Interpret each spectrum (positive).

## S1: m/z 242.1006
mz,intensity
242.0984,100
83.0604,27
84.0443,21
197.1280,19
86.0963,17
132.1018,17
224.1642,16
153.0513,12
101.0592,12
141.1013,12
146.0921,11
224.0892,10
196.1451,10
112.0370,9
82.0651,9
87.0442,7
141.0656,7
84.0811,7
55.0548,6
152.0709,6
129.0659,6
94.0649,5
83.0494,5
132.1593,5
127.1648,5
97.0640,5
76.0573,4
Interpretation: Mass differences fit H2O to 224.0892. Peaks explained: 86.0963 C5H12N+, 84.0443 C4H6NO+. Composition C9H17NNaO5+; not identified further. Retention time: 32 s.

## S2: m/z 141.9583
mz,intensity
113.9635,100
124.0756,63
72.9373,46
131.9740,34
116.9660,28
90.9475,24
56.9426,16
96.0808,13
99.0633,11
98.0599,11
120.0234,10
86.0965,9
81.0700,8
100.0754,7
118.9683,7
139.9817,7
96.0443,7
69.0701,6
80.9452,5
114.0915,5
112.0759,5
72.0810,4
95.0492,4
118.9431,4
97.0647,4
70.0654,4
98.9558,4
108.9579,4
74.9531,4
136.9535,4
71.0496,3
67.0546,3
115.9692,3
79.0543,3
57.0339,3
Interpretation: Probably not a sample metabolite as such: iron adduct ion, FeC3H4NO2+. Retention time: 33 s.

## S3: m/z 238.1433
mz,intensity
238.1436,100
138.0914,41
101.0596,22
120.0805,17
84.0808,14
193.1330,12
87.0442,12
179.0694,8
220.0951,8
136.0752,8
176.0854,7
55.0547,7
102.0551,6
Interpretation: Mass differences fit C3H9N to 179.0694. Ion formula probably C13H20NO3+. Retention time: 32 s.

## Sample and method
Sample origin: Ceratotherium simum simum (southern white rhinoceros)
Acquired on: Q Exactive
Sample: setting: zoo; method: C18 reverse phase, positive ESI, Q Exactive; extract: methanol-water (1:1); sex: female; health: healthy; latitude and longitude as deposited: 32.88 N, 117.23 W; material: feces
Data set: SD Zoo - Rhino fecal samples 2019
